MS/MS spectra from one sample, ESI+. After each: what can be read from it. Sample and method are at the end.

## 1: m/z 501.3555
m=501.356 i=100 = C29H50NaO5+ (precursor)
m=483.345 i=43 = C29H48NaO4+
m=219.063 i=34 = C10H12NaO4+
m=468.359 i=25
m=457.367 i=16 = C28H50NaO3+
m=175.073 i=10 = C9H12NaO2+
m=305.282 i=6 = C19H38NaO+
m=157.063 i=5 = C9H10NaO+
m=201.052 i=4
m=439.357 i=4 = C28H48NaO2+
m=440.329 i=4
m=455.352 i=3 = C28H48NaO3+
m=429.299 i=2 = C25H42NaO4+
m=441.335 i=2
ID: Ion C29H50NaO5+, likely [M+Na]+ of C29H50O5; structure open. Confidence 0.83. Observed at 640 s.
Candidates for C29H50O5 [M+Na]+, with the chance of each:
- CC1=C(C)C2(OO)OC(C)(CCCC(C)CCCC(C)CCCC(C)C)CCC23OC3(C)C1=O: 30%
- CC1=C2CCC(C)(CCCC(C)CCCC(C)CCCC(C)C)OC2(OO)C2(C)OC2(C)C1=O: 16%
- CCCCCCCCCCCCCCCCC1(C)CCC23OC2(C)C(=O)C(C)=C(C)C3(OO)O1: 5%
- CC1=C(C)C2(OO)OC(C)(CCCC(C)CCCC(C)CCCC(C)CO)CCC2=C(C)C1=O (in silico): 3%
- something else: 46%

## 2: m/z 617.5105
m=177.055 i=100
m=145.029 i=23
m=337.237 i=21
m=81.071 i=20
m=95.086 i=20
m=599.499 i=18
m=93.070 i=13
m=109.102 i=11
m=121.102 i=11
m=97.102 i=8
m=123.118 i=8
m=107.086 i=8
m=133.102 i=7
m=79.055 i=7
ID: Low-mass fragments fit 133.102 C10H13+, 123.118 C9H15+, 121.102 C9H13+, 109.102 C8H13+, 107.086 C8H11+, 97.102 C7H13+, 95.086 C7H11+, 93.070 C7H9+, 81.071 C6H9+, 79.055 C6H7+. No confident formula. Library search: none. Observed at 661 s.

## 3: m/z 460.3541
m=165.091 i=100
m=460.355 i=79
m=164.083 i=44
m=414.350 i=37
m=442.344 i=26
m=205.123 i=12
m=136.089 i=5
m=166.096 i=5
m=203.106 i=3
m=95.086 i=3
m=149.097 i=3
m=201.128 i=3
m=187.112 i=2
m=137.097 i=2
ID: Neutral losses: H2O to 442.344, CH2O2 to 414.350. Formula candidates: C27H46N3O3+ (96% of fragment height); C25H51NO4P+ (96% of fragment height). If right, neutral C27H45N3O3, [M+H]+. Assuming C27H46N3O3+: assigned ions: 442.344 C27H44N3O2+, 414.350 C26H44N3O+, 205.123 C13H17O2+, 165.091 C10H13O2+. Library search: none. Observed at 647 s.

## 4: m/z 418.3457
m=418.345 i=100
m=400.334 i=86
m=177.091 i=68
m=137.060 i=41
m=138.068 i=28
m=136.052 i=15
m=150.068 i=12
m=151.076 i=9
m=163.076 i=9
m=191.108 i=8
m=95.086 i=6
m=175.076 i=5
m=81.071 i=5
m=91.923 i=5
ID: Low-mass fragments fit 151.076 C9H11O2+, 95.086 C7H11+, 81.071 C6H9+. Formula candidates: C23H49NO3P+ (92% of fragment height). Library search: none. Observed at 641 s.

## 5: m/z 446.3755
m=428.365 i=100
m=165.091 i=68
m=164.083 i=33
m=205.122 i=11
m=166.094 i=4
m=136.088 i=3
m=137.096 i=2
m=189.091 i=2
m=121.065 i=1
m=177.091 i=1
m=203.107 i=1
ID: Neutral losses: H2O to 428.365. Formula candidates: C27H48N3O2+ (95% of fragment height). If right, neutral C27H47N3O2, [M+H]+. Assuming C27H48N3O2+: fragments: 428.365 C27H46N3O+, 205.122 C13H17O2+, 165.091 C10H13O2+. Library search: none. Observed at 652 s.

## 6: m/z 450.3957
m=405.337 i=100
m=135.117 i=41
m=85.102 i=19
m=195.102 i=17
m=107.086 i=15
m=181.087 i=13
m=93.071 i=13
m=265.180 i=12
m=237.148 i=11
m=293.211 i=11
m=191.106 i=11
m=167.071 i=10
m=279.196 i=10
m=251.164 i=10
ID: Formula candidates: C28H52NO3+ (92% of fragment height). If right, neutral C28H51NO3, [M+H]+. Assuming C28H52NO3+: peaks explained: 405.337 C26H45O3+, 293.211 C18H29O3+, 279.196 C17H27O3+, 265.180 C16H25O3+, 251.164 C15H23O3+, 237.148 C14H21O3+, 195.102 C11H15O3+, 181.087 C10H13O3+, 167.071 C9H11O3+, 135.117 C10H15+, 107.086 C8H11+, 93.071 C7H9+, 85.102 C6H13+. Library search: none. Observed at 668 s.

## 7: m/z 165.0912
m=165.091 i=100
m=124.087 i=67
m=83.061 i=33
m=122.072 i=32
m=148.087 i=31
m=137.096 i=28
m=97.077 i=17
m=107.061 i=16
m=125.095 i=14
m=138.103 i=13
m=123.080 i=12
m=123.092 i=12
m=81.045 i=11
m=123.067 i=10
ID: Composition C10H13O2+; not identified further. A better scan would help confirm this. Observed at 639 s.

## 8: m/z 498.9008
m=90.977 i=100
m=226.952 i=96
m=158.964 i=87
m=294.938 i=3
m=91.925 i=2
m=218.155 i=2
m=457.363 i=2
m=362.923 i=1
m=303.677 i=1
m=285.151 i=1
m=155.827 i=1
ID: Probably not a sample metabolite as such: salt cluster ion, C7H3O10F6Na6+. Confidence 0.96. Observed at 677 s.

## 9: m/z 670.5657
m=337.274 i=100 = C21H37O3+
m=599.505 i=83 = C39H67O4+
m=617.516 i=80 = C39H69O5+
m=95.086 i=56 = C7H11+
m=81.071 i=48 = C6H9+
m=109.102 i=32 = C8H13+
m=93.071 i=23 = C7H9+
m=83.086 i=20 = C6H11+
m=339.289 i=19
m=245.226 i=18
m=135.117 i=18 = C10H15+
m=123.117 i=17 = C9H15+
m=133.101 i=16 = C10H13+
m=97.102 i=16 = C7H13+
ID: Ion C39H76NO7+, likely [M+NH4]+ of C39H72O7; structure open. Confidence 0.96. Observed at 660 s.

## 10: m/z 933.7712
m=599.505 i=100 = C39H67O4+
m=95.086 i=84 = C7H11+
m=81.071 i=78 = C6H9+
m=879.745 i=59 = C57H99O6+
m=109.102 i=40 = C8H13+
m=121.102 i=33 = C9H13+
m=93.070 i=30 = C7H9+
m=79.055 i=25 = C6H7+
m=337.274 i=23 = C21H37O3+
m=135.117 i=22 = C10H15+
m=107.086 i=20 = C8H11+
m=83.086 i=19 = C6H11+
m=105.070 i=18 = C8H9+
m=133.102 i=17 = C10H13+
ID: Tentative composition C57H105O9+. Confidence 0.69. Observed at 641 s.

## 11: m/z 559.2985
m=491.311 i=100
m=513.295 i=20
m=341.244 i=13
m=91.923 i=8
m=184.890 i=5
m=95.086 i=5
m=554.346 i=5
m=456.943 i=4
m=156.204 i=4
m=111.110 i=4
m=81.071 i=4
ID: Neutral losses: CH2O2 to 513.295. Low-mass fragments fit 95.086 C7H11+. Formula candidates: C25H43N4O10+ (62% of fragment height). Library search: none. Observed at 638 s.

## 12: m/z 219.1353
m=219.136 i=100 = C10H15N6+ (precursor)
m=178.109 i=64 = C8H12N5+
m=136.087 i=55 = C7H10N3+
m=137.082 i=55 = C6H9N4+
m=110.072 i=50 = C5H8N3+
m=177.113 i=40
m=202.109 i=37 = C10H12N5+
m=161.082 i=32 = C8H9N4+
m=112.087 i=26 = C5H10N3+
m=151.098 i=26 = C7H11N4+
m=109.077 i=20 = C6H9N2+
m=95.061 i=20 = C5H7N2+
m=176.093 i=20 = C8H10N5+
m=111.092 i=16 = C6H11N2+
ID: Tentative composition C10H15N6+. Confidence 0.74. Observed at 665 s.

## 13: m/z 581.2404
m=283.108 i=100 = C16H15N2O3+
m=253.098 i=68 = C15H13N2O2+
m=295.108 i=54 = C17H15N2O3+
m=241.097 i=46 = C14H13N2O2+
m=297.124 i=24 = C17H17N2O3+
m=581.239 i=21 = C33H33N4O6+ (precursor)
m=537.250 i=20 = C32H33N4O4+
m=225.102 i=17 = C14H13N2O+
m=463.212 i=15
m=226.073 i=9
m=255.113 i=8 = C15H15N2O2+
m=229.098 i=7 = C13H13N2O2+
m=251.118 i=5 = C16H15N2O+
m=522.228 i=5
ID: Tentative composition C33H33N4O6+. Confidence 0.56. Observed at 658 s.

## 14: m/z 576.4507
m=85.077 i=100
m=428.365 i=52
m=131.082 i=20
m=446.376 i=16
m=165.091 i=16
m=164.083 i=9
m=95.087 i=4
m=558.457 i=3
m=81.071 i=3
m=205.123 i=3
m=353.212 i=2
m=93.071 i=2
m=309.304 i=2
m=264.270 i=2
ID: Low-mass fragments fit 131.082 C5H11N2O2+, 85.077 C4H9N2+. No confident formula. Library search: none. Observed at 656 s.

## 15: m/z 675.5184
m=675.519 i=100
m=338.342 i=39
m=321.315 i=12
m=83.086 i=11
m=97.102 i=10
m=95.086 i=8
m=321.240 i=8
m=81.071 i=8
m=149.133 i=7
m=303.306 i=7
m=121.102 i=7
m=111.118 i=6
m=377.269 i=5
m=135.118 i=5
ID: Low-mass fragments fit 149.133 C11H17+, 135.118 C10H15+, 121.102 C9H13+, 111.118 C8H15+, 97.102 C7H13+, 95.086 C7H11+, 83.086 C6H11+, 81.071 C6H9+. Formula candidates: C36H71N2O9+ (92% of fragment height). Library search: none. Observed at 671 s.

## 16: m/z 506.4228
m=165.091 i=100 = C10H13O2+
m=443.353 i=48 = C29H47O3+
m=205.123 i=23 = C13H17O2+
m=177.055 i=14 = C10H9O3+
m=81.071 i=7 = C6H9+
m=177.091 i=6 = C11H13O2+
m=488.378 i=6
m=291.269 i=5 = C20H35O+
m=149.096 i=5 = C10H13O+
m=95.086 i=5 = C7H11+
m=425.340 i=5
m=415.319 i=5
m=145.029 i=4 = C9H5O2+
m=163.112 i=4 = C11H15O+
ID: Tentative composition C31H56NO4+. Confidence 0.62. Observed at 642 s.
Candidates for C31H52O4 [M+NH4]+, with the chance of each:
- CCOC(=O)C(C)CCCC(C)CCCC(C)CCCC1(C)CCc2c(C)c(O)c(C)c(C)c2O1 (in silico): 16%
- something else: 84%

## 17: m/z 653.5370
m=599.504 i=100 = C39H67O4+
m=337.274 i=93 = C21H37O3+
m=95.086 i=64 = C7H11+
m=81.071 i=58 = C6H9+
m=617.515 i=58 = C39H69O5+
m=109.102 i=35 = C8H13+
m=93.071 i=25 = C7H9+
m=121.102 i=23 = C9H13+
m=83.086 i=21 = C6H11+
m=107.086 i=20 = C8H11+
m=135.117 i=17 = C10H15+
m=339.290 i=17 = C21H39O3+
m=119.086 i=16 = C9H11+
m=123.117 i=16 = C9H15+
ID: Tentative composition C39H73O7+. Observed at 659 s.

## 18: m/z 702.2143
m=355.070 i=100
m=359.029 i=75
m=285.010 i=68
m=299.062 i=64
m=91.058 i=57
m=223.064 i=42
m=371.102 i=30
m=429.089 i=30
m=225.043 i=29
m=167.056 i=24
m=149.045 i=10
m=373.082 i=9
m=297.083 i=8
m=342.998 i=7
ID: Reads as siloxane background ion. Confidence 0.95. Observed at 663 s.

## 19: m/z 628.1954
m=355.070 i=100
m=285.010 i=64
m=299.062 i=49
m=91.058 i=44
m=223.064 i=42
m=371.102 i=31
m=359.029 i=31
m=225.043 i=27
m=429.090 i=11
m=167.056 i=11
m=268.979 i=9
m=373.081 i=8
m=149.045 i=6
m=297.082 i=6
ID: Reads as siloxane background ion. Confidence 0.95. Observed at 649 s.

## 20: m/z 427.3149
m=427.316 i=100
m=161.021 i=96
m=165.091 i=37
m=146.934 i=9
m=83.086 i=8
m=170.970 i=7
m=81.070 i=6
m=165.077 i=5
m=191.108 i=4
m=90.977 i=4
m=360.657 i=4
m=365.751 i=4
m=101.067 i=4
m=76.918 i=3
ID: Low-mass fragments fit 83.086 C6H11+, 81.070 C6H9+. No confident formula. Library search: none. Observed at 668 s.

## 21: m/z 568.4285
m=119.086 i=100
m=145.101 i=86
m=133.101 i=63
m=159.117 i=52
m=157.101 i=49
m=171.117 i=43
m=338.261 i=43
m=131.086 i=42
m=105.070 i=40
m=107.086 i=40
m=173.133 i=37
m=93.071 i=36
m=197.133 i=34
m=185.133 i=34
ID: Low-mass fragments fit 173.133 C13H17+, 171.117 C13H15+, 159.117 C12H15+, 157.101 C12H13+, 145.101 C11H13+, 133.101 C10H13+, 131.086 C10H11+, 119.086 C9H11+, 107.086 C8H11+, 105.070 C8H9+, 93.071 C7H9+. Formula candidates: C36H59NO2P+ (100% of fragment height). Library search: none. Observed at 658 s.

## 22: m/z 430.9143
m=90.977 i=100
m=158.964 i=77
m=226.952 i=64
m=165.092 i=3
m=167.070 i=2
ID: Probably not a sample metabolite as such: salt cluster ion, C6H6O12Na7+. Confidence 0.84. Observed at 678 s.

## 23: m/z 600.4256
m=197.081 i=100 = C10H13O4+
m=600.429 i=20 = C36H58NO6+ (precursor)
m=95.086 i=13 = C7H11+
m=149.133 i=12 = C11H17+
m=81.070 i=10 = C6H9+
m=93.070 i=9 = C7H9+
m=237.112 i=8 = C13H17O4+
m=235.096 i=8
m=109.102 i=8 = C8H13+
m=135.117 i=8 = C10H15+
m=121.101 i=8 = C9H13+
m=175.149 i=8 = C13H19+
m=123.117 i=7 = C9H15+
m=169.086 i=7 = C9H13O3+
ID: Tentative composition C36H58NO6+. Confidence 0.69. Observed at 646 s.

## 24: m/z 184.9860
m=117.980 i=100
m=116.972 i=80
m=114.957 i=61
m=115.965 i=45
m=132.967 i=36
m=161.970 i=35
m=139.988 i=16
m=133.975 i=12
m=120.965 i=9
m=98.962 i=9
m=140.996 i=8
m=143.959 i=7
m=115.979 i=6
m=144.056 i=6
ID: Reads as inorganic or metal-containing ion. Confidence 0.80. Observed at 670 s.

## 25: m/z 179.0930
m=137.082 i=100 = C6H9N4+
m=95.061 i=31 = C5H7N2+
m=138.103 i=29
m=179.093 i=26 = C8H11N4O+ (precursor)
m=162.103 i=25
m=136.087 i=19 = C7H10N3+
m=97.077 i=15 = C5H9N2+
m=111.092 i=10 = C6H11N2+
m=121.076 i=10 = C7H9N2+
m=110.072 i=10 = C5H8N3+
m=138.067 i=7 = C6H8N3O+
m=81.045 i=7 = C4H5N2+
m=137.108 i=7
m=109.077 i=6 = C6H9N2+
ID: Ion C8H11N4O+, likely [M+H]+ of C8H10N4O; structure open. Confidence 0.81. Observed at 662 s.

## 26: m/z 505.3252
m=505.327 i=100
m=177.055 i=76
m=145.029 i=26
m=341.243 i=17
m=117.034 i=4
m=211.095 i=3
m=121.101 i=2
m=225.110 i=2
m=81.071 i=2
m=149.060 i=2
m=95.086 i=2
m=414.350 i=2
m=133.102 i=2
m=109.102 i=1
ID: Formula candidates: C26H46N2NaO6+ (93% of fragment height). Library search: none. Observed at 645 s.

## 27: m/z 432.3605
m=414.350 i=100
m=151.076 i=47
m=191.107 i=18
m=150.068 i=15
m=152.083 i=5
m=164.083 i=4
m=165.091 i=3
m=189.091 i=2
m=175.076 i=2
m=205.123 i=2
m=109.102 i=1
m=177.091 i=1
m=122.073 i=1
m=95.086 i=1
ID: Neutral losses: H2O to 414.350. Formula candidates: C26H46N3O2+ (100% of fragment height). If right, neutral C26H45N3O2, [M+H]+. Assuming C26H46N3O2+: main product ions: 414.350 C26H44N3O+, 191.107 C12H15O2+, 151.076 C9H11O2+. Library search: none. Observed at 647 s.

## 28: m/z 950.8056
m=599.504 i=100
m=95.086 i=77 = C7H11+
m=81.071 i=72 = C6H9+
m=879.745 i=68 = C57H99O6+
m=109.102 i=39 = C8H13+
m=121.101 i=26 = C9H13+
m=93.071 i=23 = C7H9+
m=107.086 i=21 = C8H11+
m=133.101 i=20 = C10H13+
m=135.117 i=18 = C10H15+
m=83.086 i=17 = C6H11+
m=337.274 i=17 = C21H37O3+
m=79.055 i=16 = C6H7+
m=123.117 i=16 = C9H15+
ID: Tentative composition C57H108NO9+. Confidence 0.75. Observed at 640 s.

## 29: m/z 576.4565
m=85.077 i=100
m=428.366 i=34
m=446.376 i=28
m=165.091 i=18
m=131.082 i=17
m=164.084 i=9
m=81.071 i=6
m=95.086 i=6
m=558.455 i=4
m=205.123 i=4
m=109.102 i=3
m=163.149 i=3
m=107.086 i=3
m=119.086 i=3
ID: Low-mass fragments fit 131.082 C5H11N2O2+, 95.086 C7H11+, 85.077 C4H9N2+, 81.071 C6H9+. No confident formula. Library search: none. Observed at 657 s.

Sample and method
Source: Mus musculus
Instrument: Q Exactive
Preparation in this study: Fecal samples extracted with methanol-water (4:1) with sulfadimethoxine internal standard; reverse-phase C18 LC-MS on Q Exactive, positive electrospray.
Run details: health: healthy; material: feces; extract: methanol-water (4:1); method: C18 reverse phase, positive ESI, Q Exactive; treatment: iron-enriched diet (0.6% Fe); time: day 96
Data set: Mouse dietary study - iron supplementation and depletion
